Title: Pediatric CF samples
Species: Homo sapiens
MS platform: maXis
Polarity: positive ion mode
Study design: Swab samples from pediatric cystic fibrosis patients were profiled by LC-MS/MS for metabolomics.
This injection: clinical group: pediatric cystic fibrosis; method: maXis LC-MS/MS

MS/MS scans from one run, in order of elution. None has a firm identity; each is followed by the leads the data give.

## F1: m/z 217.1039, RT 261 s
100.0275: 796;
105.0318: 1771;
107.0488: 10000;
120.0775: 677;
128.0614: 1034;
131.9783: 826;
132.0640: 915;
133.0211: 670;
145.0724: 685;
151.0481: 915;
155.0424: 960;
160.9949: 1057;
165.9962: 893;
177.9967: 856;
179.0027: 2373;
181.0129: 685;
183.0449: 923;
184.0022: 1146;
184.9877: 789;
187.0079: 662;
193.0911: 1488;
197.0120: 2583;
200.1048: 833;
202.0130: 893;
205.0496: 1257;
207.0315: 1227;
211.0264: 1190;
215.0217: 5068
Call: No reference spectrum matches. No confident formula.

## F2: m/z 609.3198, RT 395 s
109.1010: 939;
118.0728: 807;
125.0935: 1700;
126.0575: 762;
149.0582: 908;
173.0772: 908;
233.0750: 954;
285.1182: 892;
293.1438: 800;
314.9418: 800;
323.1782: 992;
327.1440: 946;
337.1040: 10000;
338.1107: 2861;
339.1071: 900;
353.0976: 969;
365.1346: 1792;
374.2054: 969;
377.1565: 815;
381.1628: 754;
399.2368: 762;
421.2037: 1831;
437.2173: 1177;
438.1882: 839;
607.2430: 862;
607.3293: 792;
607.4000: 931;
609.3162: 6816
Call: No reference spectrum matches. No confident formula. Fragments with one fitting formula: 109.1010 C8H13+.

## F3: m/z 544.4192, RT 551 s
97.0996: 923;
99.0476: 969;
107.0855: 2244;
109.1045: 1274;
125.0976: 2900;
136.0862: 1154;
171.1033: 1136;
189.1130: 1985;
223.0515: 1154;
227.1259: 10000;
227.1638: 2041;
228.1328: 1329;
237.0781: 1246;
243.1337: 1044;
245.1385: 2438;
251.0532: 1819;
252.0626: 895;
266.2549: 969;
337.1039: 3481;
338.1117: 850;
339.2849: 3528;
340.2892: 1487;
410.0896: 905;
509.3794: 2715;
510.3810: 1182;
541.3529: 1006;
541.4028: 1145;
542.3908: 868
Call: Best ion formula, uncertain: C30H58NO7+.

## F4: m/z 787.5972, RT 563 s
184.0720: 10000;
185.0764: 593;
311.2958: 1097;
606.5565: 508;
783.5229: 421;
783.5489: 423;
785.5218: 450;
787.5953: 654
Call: Best ion formula, uncertain: C44H85NO8P+. What was isolated is the M+1 isotope of that ion.

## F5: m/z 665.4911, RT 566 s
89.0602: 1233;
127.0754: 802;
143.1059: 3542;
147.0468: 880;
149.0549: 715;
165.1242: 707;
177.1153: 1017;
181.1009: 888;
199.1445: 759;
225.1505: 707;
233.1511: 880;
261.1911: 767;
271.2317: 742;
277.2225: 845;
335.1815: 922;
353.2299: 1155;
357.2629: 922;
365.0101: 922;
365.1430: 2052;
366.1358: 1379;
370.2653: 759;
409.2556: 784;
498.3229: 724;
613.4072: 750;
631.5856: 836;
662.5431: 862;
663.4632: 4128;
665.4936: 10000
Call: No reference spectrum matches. No confident formula. Fragments with one fitting formula: 127.0754 C7H11O2+, 89.0602 C4H9O2+.

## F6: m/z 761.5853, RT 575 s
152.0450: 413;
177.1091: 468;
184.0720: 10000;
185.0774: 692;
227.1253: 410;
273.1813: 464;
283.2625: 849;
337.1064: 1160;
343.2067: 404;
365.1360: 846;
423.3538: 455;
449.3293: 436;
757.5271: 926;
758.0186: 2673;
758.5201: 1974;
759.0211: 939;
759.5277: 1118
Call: A weak lead: PC 34:1, C42H82NO8P, [M+H]+. What was isolated is the M+1 isotope of that ion.

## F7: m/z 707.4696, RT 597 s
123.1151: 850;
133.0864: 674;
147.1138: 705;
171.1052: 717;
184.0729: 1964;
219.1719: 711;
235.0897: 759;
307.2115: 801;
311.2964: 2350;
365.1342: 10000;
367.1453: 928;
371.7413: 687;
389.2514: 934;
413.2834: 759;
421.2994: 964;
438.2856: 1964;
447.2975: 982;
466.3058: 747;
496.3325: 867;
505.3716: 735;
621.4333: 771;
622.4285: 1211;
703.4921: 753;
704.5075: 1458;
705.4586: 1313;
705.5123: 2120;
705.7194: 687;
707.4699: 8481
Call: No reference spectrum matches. No confident formula.

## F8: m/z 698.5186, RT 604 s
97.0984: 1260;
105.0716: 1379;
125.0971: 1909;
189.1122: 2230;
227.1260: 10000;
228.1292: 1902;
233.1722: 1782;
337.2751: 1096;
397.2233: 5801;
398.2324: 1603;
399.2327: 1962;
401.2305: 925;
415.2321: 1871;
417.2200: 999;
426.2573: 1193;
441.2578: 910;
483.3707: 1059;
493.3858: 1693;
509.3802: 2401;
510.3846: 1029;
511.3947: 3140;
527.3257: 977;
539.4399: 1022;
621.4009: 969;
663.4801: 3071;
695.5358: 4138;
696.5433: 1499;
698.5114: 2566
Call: Best ion formula, uncertain: C39H72NO9+. Another ion of the same compound would help confirm this.

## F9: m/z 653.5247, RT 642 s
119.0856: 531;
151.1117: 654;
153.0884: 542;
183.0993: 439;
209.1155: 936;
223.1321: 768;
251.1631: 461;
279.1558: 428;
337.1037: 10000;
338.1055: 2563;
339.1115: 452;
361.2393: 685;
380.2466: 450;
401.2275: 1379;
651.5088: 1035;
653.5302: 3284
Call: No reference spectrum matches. No confident formula. Fragments with one fitting formula: 151.1117 C10H15O+, 119.0856 C9H11+.

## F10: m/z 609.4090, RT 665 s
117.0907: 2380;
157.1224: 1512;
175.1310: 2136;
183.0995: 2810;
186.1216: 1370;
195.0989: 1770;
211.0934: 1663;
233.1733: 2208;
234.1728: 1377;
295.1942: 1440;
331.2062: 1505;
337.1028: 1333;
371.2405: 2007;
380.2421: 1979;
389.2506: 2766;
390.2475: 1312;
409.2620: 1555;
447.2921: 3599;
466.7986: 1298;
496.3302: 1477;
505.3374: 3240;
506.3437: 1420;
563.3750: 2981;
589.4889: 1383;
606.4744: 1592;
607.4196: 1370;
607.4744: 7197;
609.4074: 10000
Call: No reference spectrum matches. No confident formula. Fragments with one fitting formula: 157.1224 C9H17O2+, 117.0907 C6H13O2+.

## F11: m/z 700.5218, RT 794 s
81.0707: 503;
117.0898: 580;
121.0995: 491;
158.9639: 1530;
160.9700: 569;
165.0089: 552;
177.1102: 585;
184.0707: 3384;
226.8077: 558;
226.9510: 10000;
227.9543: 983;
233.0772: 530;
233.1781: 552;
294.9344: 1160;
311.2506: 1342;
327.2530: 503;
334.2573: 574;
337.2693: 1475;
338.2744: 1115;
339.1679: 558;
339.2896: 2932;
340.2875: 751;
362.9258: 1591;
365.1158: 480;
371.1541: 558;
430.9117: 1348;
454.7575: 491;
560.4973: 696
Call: Composition C39H75NO7P+; not identified further. This scan alone may not settle the call. Much of the strong signal is not assigned to this ion.
